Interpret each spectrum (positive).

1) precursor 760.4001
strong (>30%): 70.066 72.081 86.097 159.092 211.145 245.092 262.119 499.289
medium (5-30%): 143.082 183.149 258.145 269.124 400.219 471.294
Ion C35H54N9O10+, likely [M+H]+ of C35H53N9O10; structure open. Likely class: Polypeptides. It comes off at 3.2 min.
Annotated peaks: 70.066 C4H8N+; 72.081 C4H10N+; 86.097 C5H12N+; 143.082 C6H11N2O2+; 159.092 C10H11N2+; 183.149 C10H19N2O+; 211.145 C11H19N2O2+; 245.092 C13H13N2O3+; 258.145 C11H20N3O4+; 262.119 C13H16N3O3+

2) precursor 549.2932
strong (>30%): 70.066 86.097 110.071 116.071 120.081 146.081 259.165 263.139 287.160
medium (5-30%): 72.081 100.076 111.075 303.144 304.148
Ion C27H41N4O8+, likely [M+H]+ of C27H40N4O8; structure open. It comes off at 3.2 min.
Annotated peaks: 70.066 C4H8N+; 72.081 C4H10N+; 86.097 C5H12N+; 100.076 C5H10NO+; 110.071 C5H8N3+; 116.071 C5H10NO2+; 120.081 C8H10N+; 146.081 C6H12NO3+; 259.165 C12H23N2O4+; 263.139 C14H19N2O3+; 287.160 C13H23N2O5+

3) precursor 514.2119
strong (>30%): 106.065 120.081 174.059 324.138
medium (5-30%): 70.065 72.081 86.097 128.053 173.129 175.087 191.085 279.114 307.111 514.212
Ion C25H32N5O5S+, likely [M+H]+ of C25H31N5O5S; structure open. It comes off at 3.4 min.
Annotated peaks: 70.065 C4H8N+; 72.081 C4H10N+; 86.097 C5H12N+; 106.065 C7H8N+; 120.081 C8H10N+; 128.053 C6H10NS+; 173.129 C8H17N2O2+; 174.059 C7H12NO2S+; 175.087 C10H11N2O+; 279.114 C17H15N2O2+; 514.212 C25H32N5O5S+ precursor

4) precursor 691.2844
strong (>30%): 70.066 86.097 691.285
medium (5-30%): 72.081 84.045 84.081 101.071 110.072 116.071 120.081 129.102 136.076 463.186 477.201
Best ion formula, uncertain: C35H44N2NaO11+. This ion alone may not settle the call. It comes off at 3.5 min.
Annotated peaks: 70.066 C4H8N+; 72.081 C4H10N+; 84.045 C4H6NO+; 84.081 C5H10N+; 86.097 C5H12N+; 101.071 C4H9N2O+; 116.071 C5H10NO2+; 120.081 C8H10N+; 136.076 C8H10NO+; 691.285 C35H44N2NaO11+ precursor

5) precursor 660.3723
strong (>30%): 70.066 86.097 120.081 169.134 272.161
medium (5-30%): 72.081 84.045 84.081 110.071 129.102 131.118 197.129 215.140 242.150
Ion C32H50N7O8+, likely [M+H]+ of C32H49N7O8; structure open. Likely class: Polypeptides. It comes off at 3.2 min.
Chance of each structure for C32H49N7O8 [M+H]+: 0.15 CC(C)CC(N)C(=O)NC(CCC(N)=O)C(=O)NC(Cc1ccccc1)C(=O)N1CCCC1C(=O)NC(C(=O)NCC(=O)O)C(C)C (in silico); 0.85 other
Annotated peaks: 70.066 C4H8N+; 72.081 C4H10N+; 84.045 C4H6NO+; 84.081 C5H10N+; 86.097 C5H12N+; 110.071 C5H8N3+; 120.081 C8H10N+; 131.118 C6H15N2O+; 169.134 C9H17N2O+; 197.129 C10H17N2O2+; 215.140 C10H19N2O3+; 242.150 C11H20N3O3+; 272.161 C12H22N3O4+

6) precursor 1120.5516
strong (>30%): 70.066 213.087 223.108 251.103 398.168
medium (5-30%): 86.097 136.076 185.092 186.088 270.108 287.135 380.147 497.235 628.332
By mass alone: 136.076 C8H10NO+, 86.097 C5H12N+, 70.066 C4H8N+. Possible markers: 136.076 (tyrosine immonium), 70.066 (proline immonium). It comes off at 3.3 min.

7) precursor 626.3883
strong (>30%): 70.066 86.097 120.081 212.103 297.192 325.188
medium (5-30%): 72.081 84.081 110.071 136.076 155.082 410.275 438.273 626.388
Tentatively CCC(C)C(NC(=O)CNC(=O)C(CC(C)C)NC(=O)C1CCCN1)C(=O)NC(C(=O)NCC(=O)NCC(=O)O)C(C)CC or a related isomer (C29H51N7O8, [M+H]+). Likely class: Polypeptides. It comes off at 3.2 min.
Annotated peaks: 70.066 C4H8N+; 72.081 C4H10N+; 84.081 C5H10N+; 86.097 C5H12N+; 110.071 C5H8N3+; 120.081 C8H10N+; 136.076 C8H10NO+; 155.082 C7H11N2O2+; 212.103 C9H14N3O3+; 325.188 C15H25N4O4+; 626.388 C29H52N7O8+ precursor

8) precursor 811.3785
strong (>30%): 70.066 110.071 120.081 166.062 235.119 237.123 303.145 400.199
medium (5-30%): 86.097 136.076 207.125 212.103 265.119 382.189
By mass alone: 120.081 C8H10N+, 110.071 C5H8N3+, 86.097 C5H12N+, 70.066 C4H8N+. Possible markers: 120.081 (phenylalanine immonium), 110.071 (histidine immonium), 86.097 (leucine or isoleucine immonium). It comes off at 3.2 min.

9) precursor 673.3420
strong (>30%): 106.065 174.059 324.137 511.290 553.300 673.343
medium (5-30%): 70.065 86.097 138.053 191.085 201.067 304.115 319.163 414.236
Ion C32H50N4NaO10+, likely [M+Na]+ of C32H50N4O10; structure open. A better scan would help confirm this. It comes off at 3.4 min.
Annotated peaks: 70.065 C4H8N+; 86.097 C5H12N+; 106.065 C7H8N+; 138.053 C5H9NNaO2+; 414.236 C21H33N3NaO4+; 511.290 C26H40N4NaO5+ (loss of C6H10O5); 673.343 C32H50N4NaO10+ precursor

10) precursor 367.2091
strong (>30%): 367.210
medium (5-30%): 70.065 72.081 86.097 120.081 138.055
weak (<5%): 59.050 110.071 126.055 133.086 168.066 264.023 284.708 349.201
Formula candidates: C16H27N6O4+ 0.28. By mass alone: 138.055 C7H8NO2+, 133.086 C6H13O3+, 120.081 C8H10N+, 110.071 C5H8N3+, 86.097 C5H12N+, 72.081 C4H10N+, 70.065 C4H8N+, 59.050 C3H7O+. Possible markers: 120.081 (phenylalanine immonium), 110.071 (histidine immonium), 86.097 (leucine or isoleucine immonium). It comes off at 3.5 min.

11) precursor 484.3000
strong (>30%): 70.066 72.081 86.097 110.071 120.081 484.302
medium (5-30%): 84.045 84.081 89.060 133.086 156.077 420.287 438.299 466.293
Best ion formula, uncertain: C24H42N3O7+. A better scan would help confirm this. It comes off at 3.5 min.
Annotated peaks: 70.066 C4H8N+; 72.081 C4H10N+; 84.045 C4H6NO+; 84.081 C5H10N+; 86.097 C5H12N+; 110.071 C5H8N3+; 120.081 C8H10N+; 156.077 C6H10N3O2+; 420.287 C23H38N3O4+ (loss of CH2O2 + H2O); 438.299 C23H40N3O5+ (loss of CH2O2); 466.293 C24H40N3O6+ (loss of H2O); 484.302 C24H42N3O7+ precursor

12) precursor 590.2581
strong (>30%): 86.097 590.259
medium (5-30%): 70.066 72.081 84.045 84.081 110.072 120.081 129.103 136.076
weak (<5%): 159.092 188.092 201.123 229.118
By mass alone: 159.092 C10H11N2+, 120.081 C8H10N+, 86.097 C5H12N+, 84.081 C5H10N+, 84.045 C4H6NO+, 72.081 C4H10N+, 70.066 C4H8N+. Possible markers: 120.081 (phenylalanine immonium), 86.097 (leucine or isoleucine immonium), 84.081 (lysine or pipecolate immonium). It comes off at 3.5 min.

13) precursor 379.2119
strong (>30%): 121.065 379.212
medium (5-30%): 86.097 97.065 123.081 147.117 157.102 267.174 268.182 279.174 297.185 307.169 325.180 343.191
Mass differences fit 2 H2O to 343.191, 3 H2O to 325.180. By mass alone: 157.102 C12H13+, 147.117 C11H15+, 121.065 C8H9O+, 97.065 C6H9O+, 86.097 C5H12N+. Possible markers: 86.097 (leucine or isoleucine immonium). It comes off at 3.2 min.

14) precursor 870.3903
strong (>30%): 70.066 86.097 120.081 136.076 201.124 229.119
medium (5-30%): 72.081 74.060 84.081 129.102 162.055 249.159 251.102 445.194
Best ion formula, uncertain: C38H60N7O14S+. It comes off at 3.6 min.
Annotated peaks: 70.066 C4H8N+; 72.081 C4H10N+; 74.060 C3H8NO+; 84.081 C5H10N+; 86.097 C5H12N+; 120.081 C8H10N+; 136.076 C8H10NO+; 201.124 C9H17N2O3+; 249.159 C14H21N2O2+; 251.102 C12H15N2O4+

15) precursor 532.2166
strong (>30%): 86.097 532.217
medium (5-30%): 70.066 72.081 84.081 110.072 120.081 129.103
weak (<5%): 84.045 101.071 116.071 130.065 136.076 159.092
By mass alone: 159.092 C10H11N2+, 136.076 C8H10NO+, 130.065 C9H8N+, 120.081 C8H10N+, 116.071 C5H10NO2+, 101.071 C4H9N2O+, 86.097 C5H12N+, 84.081 C5H10N+, 84.045 C4H6NO+, 72.081 C4H10N+, 70.066 C4H8N+. Possible markers: 120.081 (phenylalanine immonium), 86.097 (leucine or isoleucine immonium), 84.081 (lysine or pipecolate immonium). It comes off at 3.2 min.

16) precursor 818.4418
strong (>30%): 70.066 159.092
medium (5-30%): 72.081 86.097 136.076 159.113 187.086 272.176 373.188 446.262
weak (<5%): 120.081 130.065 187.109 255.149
Best ion formula, uncertain: C38H60N9O11+. It comes off at 3.4 min.
Annotated peaks: 70.066 C4H8N+; 72.081 C4H10N+; 86.097 C5H12N+; 130.065 C9H8N+; 136.076 C8H10NO+; 159.092 C10H11N2+; 159.113 C7H15N2O2+; 187.086 C11H11N2O+; 255.149 C16H19N2O+; 272.176 C16H22N3O+

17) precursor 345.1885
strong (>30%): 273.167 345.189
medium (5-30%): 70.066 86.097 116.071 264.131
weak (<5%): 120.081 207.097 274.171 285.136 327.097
By mass alone: 116.071 C5H10NO2+, 86.097 C5H12N+, 70.066 C4H8N+. Possible markers: 70.066 (proline immonium). It comes off at 3.4 min.

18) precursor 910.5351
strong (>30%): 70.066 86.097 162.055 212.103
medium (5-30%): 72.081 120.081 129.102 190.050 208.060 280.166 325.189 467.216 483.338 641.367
By mass alone: 120.081 C8H10N+, 86.097 C5H12N+, 72.081 C4H10N+, 70.066 C4H8N+. Possible markers: 86.097 (leucine or isoleucine immonium), 70.066 (proline immonium). It comes off at 3.4 min.

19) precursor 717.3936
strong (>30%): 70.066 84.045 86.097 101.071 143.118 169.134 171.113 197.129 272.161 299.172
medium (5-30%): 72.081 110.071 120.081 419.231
Ion C34H53N8O9+, likely [M+H]+ of C34H52N8O9; structure open. It comes off at 3.3 min.
Annotated peaks: 70.066 C4H8N+; 72.081 C4H10N+; 84.045 C4H6NO+; 86.097 C5H12N+; 101.071 C4H9N2O+; 110.071 C5H8N3+; 120.081 C8H10N+; 143.118 C7H15N2O+; 169.134 C9H17N2O+; 171.113 C8H15N2O2+; 197.129 C10H17N2O2+

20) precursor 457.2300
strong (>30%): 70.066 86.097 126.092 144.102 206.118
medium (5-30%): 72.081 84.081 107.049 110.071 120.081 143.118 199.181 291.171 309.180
Formula candidates: C20H33N4O8+ 0.11. By mass alone: 144.102 C7H14NO2+, 143.118 C7H15N2O+, 126.092 C7H12NO+, 120.081 C8H10N+, 110.071 C5H8N3+, 107.049 C7H7O+, 86.097 C5H12N+, 84.081 C5H10N+, 72.081 C4H10N+, 70.066 C4H8N+. Possible markers: 120.081 (phenylalanine immonium), 86.097 (leucine or isoleucine immonium), 70.066 (proline immonium). It comes off at 3.3 min.

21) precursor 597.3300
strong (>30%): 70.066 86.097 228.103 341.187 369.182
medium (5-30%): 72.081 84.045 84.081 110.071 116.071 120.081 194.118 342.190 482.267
By mass alone: 120.081 C8H10N+, 116.071 C5H10NO2+, 110.071 C5H8N3+, 86.097 C5H12N+, 84.081 C5H10N+, 84.045 C4H6NO+, 72.081 C4H10N+, 70.066 C4H8N+. Possible markers: 120.081 (phenylalanine immonium), 86.097 (leucine or isoleucine immonium), 70.066 (proline immonium). It comes off at 3.4 min.

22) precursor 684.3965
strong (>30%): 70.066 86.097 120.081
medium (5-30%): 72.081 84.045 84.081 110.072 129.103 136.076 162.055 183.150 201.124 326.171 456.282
Ion C31H54N7O10+, likely [M+H]+ of C31H53N7O10; structure open. A better scan would help confirm this. It comes off at 3.5 min.
Annotated peaks: 70.066 C4H8N+; 72.081 C4H10N+; 84.045 C4H6NO+; 84.081 C5H10N+; 86.097 C5H12N+; 110.072 C5H8N3+; 120.081 C8H10N+; 136.076 C8H10NO+; 162.055 C9H8NO2+; 183.150 C10H19N2O+; 201.124 C9H17N2O3+

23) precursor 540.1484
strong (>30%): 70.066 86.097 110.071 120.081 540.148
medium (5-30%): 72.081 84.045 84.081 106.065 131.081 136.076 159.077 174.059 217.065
Formula candidates: C19H30N3O13S+ 0.43. By mass alone: 159.077 C6H11N2O3+, 131.081 C5H11N2O2+, 120.081 C8H10N+, 110.071 C5H8N3+, 106.065 C7H8N+, 86.097 C5H12N+, 84.081 C5H10N+, 84.045 C4H6NO+, 72.081 C4H10N+, 70.066 C4H8N+. Possible markers: 120.081 (phenylalanine immonium), 110.071 (histidine immonium), 86.097 (leucine or isoleucine immonium). It comes off at 3.4 min.

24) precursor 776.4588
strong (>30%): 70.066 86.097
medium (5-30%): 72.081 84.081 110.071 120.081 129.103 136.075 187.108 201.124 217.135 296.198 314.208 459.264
By mass alone: 120.081 C8H10N+, 110.071 C5H8N3+, 86.097 C5H12N+, 84.081 C5H10N+, 72.081 C4H10N+, 70.066 C4H8N+. Possible markers: 120.081 (phenylalanine immonium), 110.071 (histidine immonium), 86.097 (leucine or isoleucine immonium). It comes off at 3.4 min.

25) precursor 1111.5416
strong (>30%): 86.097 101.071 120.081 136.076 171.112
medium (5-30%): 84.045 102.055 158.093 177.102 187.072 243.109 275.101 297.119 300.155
By mass alone: 136.076 C8H10NO+, 120.081 C8H10N+, 102.055 C4H8NO2+, 101.071 C4H9N2O+, 86.097 C5H12N+, 84.045 C4H6NO+. Possible markers: 136.076 (tyrosine immonium), 120.081 (phenylalanine immonium), 86.097 (leucine or isoleucine immonium). It comes off at 3.3 min.

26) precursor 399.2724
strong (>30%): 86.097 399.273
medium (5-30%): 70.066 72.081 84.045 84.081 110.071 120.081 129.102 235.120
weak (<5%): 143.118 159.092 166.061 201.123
By mass alone: 159.092 C10H11N2+, 120.081 C8H10N+, 110.071 C5H8N3+, 86.097 C5H12N+, 84.081 C5H10N+, 84.045 C4H6NO+, 72.081 C4H10N+, 70.066 C4H8N+. Possible markers: 120.081 (phenylalanine immonium), 110.071 (histidine immonium), 86.097 (leucine or isoleucine immonium). It comes off at 3.2 min.

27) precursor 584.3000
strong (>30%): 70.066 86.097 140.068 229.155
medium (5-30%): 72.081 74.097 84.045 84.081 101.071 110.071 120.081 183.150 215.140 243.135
By mass alone: 120.081 C8H10N+, 101.071 C4H9N2O+, 86.097 C5H12N+, 84.081 C5H10N+, 84.045 C4H6NO+, 74.097 C4H12N+, 72.081 C4H10N+, 70.066 C4H8N+. Possible markers: 120.081 (phenylalanine immonium), 86.097 (leucine or isoleucine immonium), 70.066 (proline immonium). It comes off at 3.5 min.

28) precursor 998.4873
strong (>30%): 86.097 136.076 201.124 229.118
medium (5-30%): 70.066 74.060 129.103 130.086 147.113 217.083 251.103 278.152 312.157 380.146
Ion C44H72N9O15S+, likely [M+H]+ of C44H71N9O15S; structure open. It comes off at 3.2 min.
Chance of each structure for C44H71N9O15S [M+H]+: 0.10 CSCCC(NC(=O)C(CC(C)C)NC(=O)C(Cc1ccc(O)cc1)NC(=O)C(CC(=O)O)NC(=O)C(NC(=O)C(CC(C)C)NC(=O)C(N)CC(=O)O)C(C)O)C(=O)NC(CCCCN)C(=O)O (in silico); 0.90 other
Annotated peaks: 70.066 C4H8N+; 74.060 C3H8NO+; 86.097 C5H12N+; 130.086 C6H12NO2+; 136.076 C8H10NO+; 147.113 C6H15N2O2+; 201.124 C9H17N2O3+

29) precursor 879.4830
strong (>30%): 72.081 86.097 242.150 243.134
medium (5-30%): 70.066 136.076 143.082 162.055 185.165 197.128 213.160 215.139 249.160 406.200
Best ion formula, uncertain: C41H67N8O13+. It comes off at 3.4 min.
Annotated peaks: 70.066 C4H8N+; 72.081 C4H10N+; 86.097 C5H12N+; 136.076 C8H10NO+; 143.082 C6H11N2O2+; 162.055 C9H8NO2+; 185.165 C10H21N2O+; 197.128 C10H17N2O2+; 213.160 C11H21N2O2+; 215.139 C10H19N2O3+; 242.150 C11H20N3O3+; 243.134 C11H19N2O4+; 249.160 C14H21N2O2+

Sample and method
Source: Mus musculus
Instrument: Q Exactive
Material: caecum
Extract: methanol-water (1:1)
Method: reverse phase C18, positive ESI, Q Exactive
Project: ABX 3D Mouse Plates 1-16
